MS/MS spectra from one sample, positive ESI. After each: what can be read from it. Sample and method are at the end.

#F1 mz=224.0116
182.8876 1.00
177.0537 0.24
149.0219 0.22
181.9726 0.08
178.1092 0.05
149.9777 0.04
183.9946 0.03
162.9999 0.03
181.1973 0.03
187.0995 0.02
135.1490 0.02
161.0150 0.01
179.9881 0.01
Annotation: Likely inorganic or metal-containing ion. A better scan would help confirm this. Retention 19.4 min.

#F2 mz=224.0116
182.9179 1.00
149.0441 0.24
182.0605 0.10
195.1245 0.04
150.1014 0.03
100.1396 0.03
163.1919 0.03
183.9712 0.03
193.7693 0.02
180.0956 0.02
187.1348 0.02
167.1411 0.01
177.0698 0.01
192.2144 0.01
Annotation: Likely inorganic or metal-containing ion. A better scan would help confirm this. Retention 19.1 min.

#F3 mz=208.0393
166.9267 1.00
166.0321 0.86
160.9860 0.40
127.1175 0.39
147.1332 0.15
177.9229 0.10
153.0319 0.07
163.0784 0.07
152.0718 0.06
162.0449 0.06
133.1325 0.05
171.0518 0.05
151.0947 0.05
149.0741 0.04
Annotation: Likely inorganic or metal-containing ion. A better scan would help confirm this. Retention 18.9 min.

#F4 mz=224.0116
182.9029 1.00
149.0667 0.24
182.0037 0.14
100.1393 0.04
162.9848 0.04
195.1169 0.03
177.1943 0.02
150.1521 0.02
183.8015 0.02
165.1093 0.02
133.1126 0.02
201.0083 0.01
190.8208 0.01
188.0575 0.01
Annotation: Likely inorganic or metal-containing ion. A better scan would help confirm this. Retention 18.9 min.

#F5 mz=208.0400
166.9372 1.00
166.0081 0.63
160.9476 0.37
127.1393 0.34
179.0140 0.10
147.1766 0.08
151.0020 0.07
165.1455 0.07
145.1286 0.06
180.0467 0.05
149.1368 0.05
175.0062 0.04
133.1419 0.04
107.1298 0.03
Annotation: Likely inorganic or metal-containing ion. A better scan would help confirm this. Retention 19.1 min.

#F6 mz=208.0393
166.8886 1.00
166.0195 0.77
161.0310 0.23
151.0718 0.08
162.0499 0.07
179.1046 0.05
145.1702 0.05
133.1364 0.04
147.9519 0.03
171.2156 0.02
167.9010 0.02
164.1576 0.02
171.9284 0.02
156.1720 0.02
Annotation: Likely inorganic or metal-containing ion. A better scan would help confirm this. Retention 19.0 min.

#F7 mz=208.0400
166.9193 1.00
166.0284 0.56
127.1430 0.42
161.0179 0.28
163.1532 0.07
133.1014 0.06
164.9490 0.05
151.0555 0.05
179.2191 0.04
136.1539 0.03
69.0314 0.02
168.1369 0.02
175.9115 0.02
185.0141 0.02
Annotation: Likely inorganic or metal-containing ion. A better scan would help confirm this. Retention 19.1 min.

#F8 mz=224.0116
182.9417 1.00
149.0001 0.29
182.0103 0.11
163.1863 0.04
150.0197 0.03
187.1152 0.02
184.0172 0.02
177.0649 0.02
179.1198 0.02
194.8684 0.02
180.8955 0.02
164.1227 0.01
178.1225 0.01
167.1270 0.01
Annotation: Likely inorganic or metal-containing ion. A better scan would help confirm this. Retention 19.0 min.

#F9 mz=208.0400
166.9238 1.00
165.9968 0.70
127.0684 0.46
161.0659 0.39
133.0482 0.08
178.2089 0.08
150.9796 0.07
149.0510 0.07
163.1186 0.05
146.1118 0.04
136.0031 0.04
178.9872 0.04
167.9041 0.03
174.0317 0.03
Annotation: Likely inorganic or metal-containing ion. A better scan would help confirm this. Retention 19.0 min.

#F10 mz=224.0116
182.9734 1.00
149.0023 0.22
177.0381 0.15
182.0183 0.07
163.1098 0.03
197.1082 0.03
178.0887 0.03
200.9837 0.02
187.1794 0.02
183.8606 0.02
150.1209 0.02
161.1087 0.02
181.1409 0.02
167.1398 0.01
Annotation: Likely inorganic or metal-containing ion. A better scan would help confirm this. Retention 19.4 min.

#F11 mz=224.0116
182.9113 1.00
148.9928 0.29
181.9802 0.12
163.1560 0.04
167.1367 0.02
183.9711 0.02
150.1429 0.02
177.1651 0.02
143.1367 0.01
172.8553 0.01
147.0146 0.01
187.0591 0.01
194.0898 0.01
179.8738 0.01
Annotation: Likely inorganic or metal-containing ion. Retention 19.2 min.

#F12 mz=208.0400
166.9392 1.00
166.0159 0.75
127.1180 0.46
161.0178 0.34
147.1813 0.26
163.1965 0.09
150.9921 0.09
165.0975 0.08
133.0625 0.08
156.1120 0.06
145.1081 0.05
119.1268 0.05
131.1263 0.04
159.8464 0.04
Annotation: Likely inorganic or metal-containing ion. A better scan would help confirm this. Retention 18.9 min.

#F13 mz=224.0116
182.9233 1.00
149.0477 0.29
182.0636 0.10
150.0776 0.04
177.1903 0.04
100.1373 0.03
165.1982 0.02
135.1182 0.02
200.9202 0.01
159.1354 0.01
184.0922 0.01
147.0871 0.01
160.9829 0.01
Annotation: Likely inorganic or metal-containing ion. A better scan would help confirm this. Retention 18.9 min.

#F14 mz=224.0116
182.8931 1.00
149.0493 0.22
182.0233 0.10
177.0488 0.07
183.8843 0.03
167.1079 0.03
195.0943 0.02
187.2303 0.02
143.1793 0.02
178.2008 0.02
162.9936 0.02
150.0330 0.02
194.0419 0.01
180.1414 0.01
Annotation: Likely inorganic or metal-containing ion. A better scan would help confirm this. Retention 19.4 min.

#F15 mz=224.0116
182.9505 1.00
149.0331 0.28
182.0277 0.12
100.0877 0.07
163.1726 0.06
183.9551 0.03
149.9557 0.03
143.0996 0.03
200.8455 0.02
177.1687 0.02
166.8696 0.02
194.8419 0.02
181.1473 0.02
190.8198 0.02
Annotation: Likely inorganic or metal-containing ion. A better scan would help confirm this. Retention 18.9 min.

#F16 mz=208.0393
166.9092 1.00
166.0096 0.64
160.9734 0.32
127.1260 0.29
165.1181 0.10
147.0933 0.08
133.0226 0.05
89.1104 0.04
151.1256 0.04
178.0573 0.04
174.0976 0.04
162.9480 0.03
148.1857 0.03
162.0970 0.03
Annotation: Likely inorganic or metal-containing ion. A better scan would help confirm this. Retention 19.1 min.

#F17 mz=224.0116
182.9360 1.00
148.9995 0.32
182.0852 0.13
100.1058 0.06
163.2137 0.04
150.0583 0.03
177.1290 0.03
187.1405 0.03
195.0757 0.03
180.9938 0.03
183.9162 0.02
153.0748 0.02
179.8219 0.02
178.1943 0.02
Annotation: Likely inorganic or metal-containing ion. A better scan would help confirm this. Retention 18.9 min.

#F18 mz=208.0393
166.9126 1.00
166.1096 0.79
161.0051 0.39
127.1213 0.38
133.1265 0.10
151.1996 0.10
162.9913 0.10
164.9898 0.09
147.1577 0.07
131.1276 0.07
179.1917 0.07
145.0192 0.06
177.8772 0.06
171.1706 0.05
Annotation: Likely inorganic or metal-containing ion. A better scan would help confirm this. Retention 19.1 min.

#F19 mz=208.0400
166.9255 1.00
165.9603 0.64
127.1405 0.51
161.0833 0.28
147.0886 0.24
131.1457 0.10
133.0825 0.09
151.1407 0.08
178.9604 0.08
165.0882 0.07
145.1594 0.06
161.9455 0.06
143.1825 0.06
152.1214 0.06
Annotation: Likely inorganic or metal-containing ion. A better scan would help confirm this. Retention 18.9 min.

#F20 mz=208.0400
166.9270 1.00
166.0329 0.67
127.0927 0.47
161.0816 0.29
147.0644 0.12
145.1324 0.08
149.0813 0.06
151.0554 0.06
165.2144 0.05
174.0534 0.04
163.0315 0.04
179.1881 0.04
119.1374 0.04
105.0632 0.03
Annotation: Likely inorganic or metal-containing ion. A better scan would help confirm this. Retention 19.0 min.

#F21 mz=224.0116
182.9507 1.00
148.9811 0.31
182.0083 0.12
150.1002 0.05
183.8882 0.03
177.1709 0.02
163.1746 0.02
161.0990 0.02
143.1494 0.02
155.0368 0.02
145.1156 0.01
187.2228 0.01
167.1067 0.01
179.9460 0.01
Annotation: Likely inorganic or metal-containing ion. A better scan would help confirm this. Retention 19.2 min.

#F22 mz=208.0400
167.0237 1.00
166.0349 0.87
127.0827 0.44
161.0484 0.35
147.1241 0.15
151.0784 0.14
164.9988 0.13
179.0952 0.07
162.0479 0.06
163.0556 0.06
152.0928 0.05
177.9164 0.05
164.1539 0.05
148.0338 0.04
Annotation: Likely inorganic or metal-containing ion. A better scan would help confirm this. Retention 19.0 min.

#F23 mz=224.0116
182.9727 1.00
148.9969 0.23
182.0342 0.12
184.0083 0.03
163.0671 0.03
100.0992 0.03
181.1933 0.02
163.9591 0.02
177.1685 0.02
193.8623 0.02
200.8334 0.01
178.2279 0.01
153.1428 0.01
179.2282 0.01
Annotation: Likely inorganic or metal-containing ion. A better scan would help confirm this. Retention 18.9 min.

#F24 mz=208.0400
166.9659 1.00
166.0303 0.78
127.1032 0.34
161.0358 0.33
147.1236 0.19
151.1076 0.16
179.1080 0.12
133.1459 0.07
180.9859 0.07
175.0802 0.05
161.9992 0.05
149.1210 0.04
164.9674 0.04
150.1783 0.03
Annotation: Likely inorganic or metal-containing ion. A better scan would help confirm this. Retention 19.1 min.

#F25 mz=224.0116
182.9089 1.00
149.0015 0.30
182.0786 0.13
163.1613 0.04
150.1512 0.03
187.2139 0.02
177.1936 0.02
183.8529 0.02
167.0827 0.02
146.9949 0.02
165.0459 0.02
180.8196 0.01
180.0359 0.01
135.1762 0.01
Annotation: Likely inorganic or metal-containing ion. A better scan would help confirm this. Retention 19.1 min.

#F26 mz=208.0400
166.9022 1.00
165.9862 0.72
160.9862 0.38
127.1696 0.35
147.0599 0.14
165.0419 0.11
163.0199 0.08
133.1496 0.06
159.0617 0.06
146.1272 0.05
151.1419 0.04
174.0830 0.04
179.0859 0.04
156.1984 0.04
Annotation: Likely inorganic or metal-containing ion. A better scan would help confirm this. Retention 18.9 min.

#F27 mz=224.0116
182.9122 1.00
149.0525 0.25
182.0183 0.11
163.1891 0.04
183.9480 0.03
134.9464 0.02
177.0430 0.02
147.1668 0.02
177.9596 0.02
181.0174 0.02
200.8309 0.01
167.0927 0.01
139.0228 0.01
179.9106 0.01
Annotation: Likely inorganic or metal-containing ion. A better scan would help confirm this. Retention 19.1 min.

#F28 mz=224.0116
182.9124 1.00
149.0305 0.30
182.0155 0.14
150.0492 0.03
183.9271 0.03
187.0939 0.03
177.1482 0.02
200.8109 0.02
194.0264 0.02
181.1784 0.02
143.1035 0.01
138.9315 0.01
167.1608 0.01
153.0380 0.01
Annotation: Likely inorganic or metal-containing ion. A better scan would help confirm this. Retention 19.0 min.

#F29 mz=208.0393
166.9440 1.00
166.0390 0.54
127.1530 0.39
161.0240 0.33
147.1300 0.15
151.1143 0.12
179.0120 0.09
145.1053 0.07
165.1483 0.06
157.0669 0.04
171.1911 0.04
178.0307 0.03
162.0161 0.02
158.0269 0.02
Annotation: Likely inorganic or metal-containing ion. A better scan would help confirm this. Retention 19.0 min.

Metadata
Organism or sample type: Thalassiosira pseudonana
Mass spectrometer: Thermo Scientific LTQ FT Ultra
Sample metadata: method: reverse phase LC, LTQ FT Ultra, ESI positive; extract: 90:10 water:acetonitrile
Title: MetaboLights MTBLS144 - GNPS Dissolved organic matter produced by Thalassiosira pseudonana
